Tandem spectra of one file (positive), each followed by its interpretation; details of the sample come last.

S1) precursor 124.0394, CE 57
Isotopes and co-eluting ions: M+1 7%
(124.040 : 999) C6H6NO2+ precursor
(80.050 : 210) C5H6N+ loss of CO2
(96.045 : 181) C5H6NO+ loss of CO
(78.034 : 30) C5H4N+ loss of CH2O2
(53.039 : 27) C4H5+ loss of C2HNO2
(83.061 : 19)
(107.061 : 6)
-> [M+H]+ of C6H5NO2, probably nicotinic acid, O=C(O)c1cccnc1. Estimated probability 0.74. tR 63 s.
Structure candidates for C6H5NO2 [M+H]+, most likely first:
74% nicotinic acid, O=C(O)c1cccnc1
7% Isonicotinic acid, O=C(O)c1ccncc1
3% 1,4-dihydrofuro[3,4-b]pyrrol-6-one, O=C1OCc2cc[nH]c21
16% something else

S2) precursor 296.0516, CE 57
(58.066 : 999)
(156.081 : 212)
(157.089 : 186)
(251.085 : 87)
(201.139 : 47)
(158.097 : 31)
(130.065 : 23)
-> Low-mass fragments fit 156.081 C11H10N+, 58.066 C3H8N+. The spectrum may be mixed. tR 91 s.

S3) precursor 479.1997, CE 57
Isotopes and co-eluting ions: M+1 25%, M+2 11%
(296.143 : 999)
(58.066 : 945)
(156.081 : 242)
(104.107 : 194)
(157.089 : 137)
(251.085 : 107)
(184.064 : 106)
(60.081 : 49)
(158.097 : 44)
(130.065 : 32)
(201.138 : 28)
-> Low-mass fragments fit 156.081 C11H10N+, 104.107 C5H14NO+, 58.066 C3H8N+. Commonly read as 104.107 (choline), though other structures fit. tR 92 s.

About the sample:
MS platform: Thermo Q Exactive HF hybrid Orbitrap
Treatment: Sumatriptansuccinate
Dose: 20 µM
Run type: medium control
Material: bacterial growth medium
Medium: Brain Heart Infusion
Dataset: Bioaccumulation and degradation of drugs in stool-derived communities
